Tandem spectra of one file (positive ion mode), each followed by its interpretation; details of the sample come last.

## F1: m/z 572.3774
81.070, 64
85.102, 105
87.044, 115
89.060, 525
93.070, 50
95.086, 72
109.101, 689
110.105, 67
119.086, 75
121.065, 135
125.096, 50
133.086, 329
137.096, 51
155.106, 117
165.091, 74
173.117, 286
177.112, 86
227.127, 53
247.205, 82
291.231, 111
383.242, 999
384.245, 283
Best ion formula, uncertain: C30H54NO9+. The call may need more than this one scan. Confidence 0.56. Observed at 327 s.
Annotated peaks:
383.242 = C21H35O6+
291.231 = C19H31O2+
247.205 = C17H27O+
227.127 = C12H19O4+
177.112 = C8H17O4+
173.117 = C9H17O3+
165.091 = C10H13O2+
155.106 = C9H15O2+
137.096 = C9H13O+
133.086 = C6H13O3+
125.096 = C8H13O+
121.065 = C8H9O+
119.086 = C9H11+
109.101 = C8H13+
95.086 = C7H11+
93.070 = C7H9+
89.060 = C4H9O2+
87.044 = C4H7O2+
85.102 = C6H13+
81.070 = C6H9+

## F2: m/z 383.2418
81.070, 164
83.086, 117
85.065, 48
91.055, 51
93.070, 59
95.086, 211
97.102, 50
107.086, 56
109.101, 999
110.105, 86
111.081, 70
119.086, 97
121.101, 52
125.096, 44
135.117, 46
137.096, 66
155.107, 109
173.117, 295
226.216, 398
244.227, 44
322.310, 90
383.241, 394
Best ion formula, uncertain: C21H35O6+. Confidence 0.73. Observed at 328 s.
Annotated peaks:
383.241 = precursor
173.117 = C9H17O3+
155.107 = C9H15O2+
137.096 = C9H13O+
135.117 = C10H15+
125.096 = C8H13O+
121.101 = C9H13+
119.086 = C9H11+
111.081 = C7H11O+
109.101 = C8H13+
107.086 = C8H11+
97.102 = C7H13+
95.086 = C7H11+
93.070 = C7H9+
91.055 = C7H7+
85.065 = C5H9O+
83.086 = C6H11+
81.070 = C6H9+

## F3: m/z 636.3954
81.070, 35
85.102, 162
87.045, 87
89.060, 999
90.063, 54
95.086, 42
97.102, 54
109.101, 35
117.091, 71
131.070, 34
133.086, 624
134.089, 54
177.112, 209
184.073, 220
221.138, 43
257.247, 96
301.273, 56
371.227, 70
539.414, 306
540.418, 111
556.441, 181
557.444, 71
Likely CCCCCCCCCCCCOCCOCCOCCOCCOCCOCCOCCOCCOS(=O)(=O)O or a close isomer (C28H58O12S, [M+NH4]+). Likely class: Organic sulfuric acids and derivatives. Confidence 0.70. Observed at 328 s.
Annotated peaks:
539.414 = C28H59O9+ loss of H3NO3S
371.227 = C16H35O9+
301.273 = C18H37O3+
257.247 = C16H33O2+
184.073 = C9H12O4+•
177.112 = C8H17O4+
133.086 = C6H13O3+
117.091 = C6H13O2+
97.102 = C7H13+
95.086 = C7H11+
89.060 = C4H9O2+
87.045 = C4H7O2+
85.102 = C6H13+
Ranked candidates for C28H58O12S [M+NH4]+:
CCCCCCCCCCCCOCCOCCOCCOCCOCCOCCOCCOCCOS(=O)(=O)O (0.70)
not listed (0.30)

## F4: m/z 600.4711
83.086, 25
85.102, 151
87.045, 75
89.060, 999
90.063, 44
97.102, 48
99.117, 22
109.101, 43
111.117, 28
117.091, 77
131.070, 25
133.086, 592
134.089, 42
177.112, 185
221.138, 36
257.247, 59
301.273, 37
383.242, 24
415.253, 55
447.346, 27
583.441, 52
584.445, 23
Low-mass fragments fit 133.086 C6H13O3+, 117.091 C6H13O2+, 89.060 C4H9O2+, 87.045 C4H7O2+, 85.102 C6H13+. Commonly read as 133.086 (polyethylene glycol unit), 89.060 (polyethylene glycol unit), though other structures fit. Observed at 329 s.

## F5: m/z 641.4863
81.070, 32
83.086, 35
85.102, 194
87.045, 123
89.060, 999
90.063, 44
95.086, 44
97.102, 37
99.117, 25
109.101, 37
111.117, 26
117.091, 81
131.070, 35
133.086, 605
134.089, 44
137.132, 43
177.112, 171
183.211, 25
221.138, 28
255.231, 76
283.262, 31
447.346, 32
Low-mass fragments fit 133.086 C6H13O3+, 117.091 C6H13O2+, 89.060 C4H9O2+, 87.045 C4H7O2+, 85.102 C6H13+. Commonly read as 133.086 (polyethylene glycol unit), 89.060 (polyethylene glycol unit), though other structures fit. Observed at 335 s.

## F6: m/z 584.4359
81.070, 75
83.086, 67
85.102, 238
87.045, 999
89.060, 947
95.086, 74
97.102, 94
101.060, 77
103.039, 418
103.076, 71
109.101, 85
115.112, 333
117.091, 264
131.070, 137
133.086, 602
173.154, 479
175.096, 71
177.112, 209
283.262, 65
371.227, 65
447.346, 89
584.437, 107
Likely formula C29H58O10 ([M+NH4]+, ion C29H62NO10+). Likely class: Carboxylic acids and derivatives. Confidence 0.89. Observed at 336 s.
Annotated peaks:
584.437 = precursor
371.227 = C16H35O9+
177.112 = C8H17O4+
175.096 = C8H15O4+
173.154 = C10H21O2+
133.086 = C6H13O3+
131.070 = C6H11O3+
117.091 = C6H13O2+
115.112 = C7H15O+
109.101 = C8H13+
103.076 = C5H11O2+
103.039 = C4H7O3+
101.060 = C5H9O2+
97.102 = C7H13+
95.086 = C7H11+
89.060 = C4H9O2+
87.045 = C4H7O2+
85.102 = C6H13+
83.086 = C6H11+
81.070 = C6H9+
Ranked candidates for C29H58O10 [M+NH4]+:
CCCCCCCCCCCCCOCCOCCOCCOCCOCCOCCOCCOCC(=O)O (0.41)
not listed (0.59)

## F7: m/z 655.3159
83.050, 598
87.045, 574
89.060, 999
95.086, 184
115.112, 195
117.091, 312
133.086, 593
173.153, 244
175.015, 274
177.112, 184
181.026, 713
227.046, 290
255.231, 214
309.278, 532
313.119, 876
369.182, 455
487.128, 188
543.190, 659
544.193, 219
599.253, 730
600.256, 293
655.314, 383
Low-mass fragments fit 133.086 C6H13O3+, 117.091 C6H13O2+, 115.112 C7H15O+, 95.086 C7H11+, 89.060 C4H9O2+, 87.045 C4H7O2+, 83.050 C5H7O+. Commonly read as 133.086 (polyethylene glycol unit), 89.060 (polyethylene glycol unit), though other structures fit. Observed at 338 s.

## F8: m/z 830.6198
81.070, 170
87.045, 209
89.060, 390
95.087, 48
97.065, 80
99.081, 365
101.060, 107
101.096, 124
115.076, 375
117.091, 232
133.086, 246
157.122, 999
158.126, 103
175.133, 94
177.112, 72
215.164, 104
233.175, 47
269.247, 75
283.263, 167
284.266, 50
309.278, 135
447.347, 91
Best ion formula, uncertain: C42H88NO14+. Confidence 0.63. Observed at 339 s.
Annotated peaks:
447.347 = C28H47O4+
309.278 = C20H37O2+
283.263 = C18H35O2+
233.175 = C12H25O4+
215.164 = C12H23O3+
177.112 = C8H17O4+
175.133 = C9H19O3+
157.122 = C9H17O2+
133.086 = C6H13O3+
117.091 = C6H13O2+
115.076 = C6H11O2+
101.096 = C6H13O+
101.060 = C5H9O2+
99.081 = C6H11O+
97.065 = C6H9O+
89.060 = C4H9O2+
87.045 = C4H7O2+
81.070 = C6H9+
Ranked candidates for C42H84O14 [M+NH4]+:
C=CCOCC(C)OCC(C)OCC(C)OCC(C)OCC(C)OCC(C)OCC(C)OCC(C)OCC(C)OCC(C)OCC(C)OCC(C)OCC(C)O (in silico) (0.15)
not listed (0.85)

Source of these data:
Source given for the study: environmental samples
Acquired on: Q Exactive
Sample: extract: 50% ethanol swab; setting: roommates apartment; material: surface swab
Project: MS Human Habitat Group 4
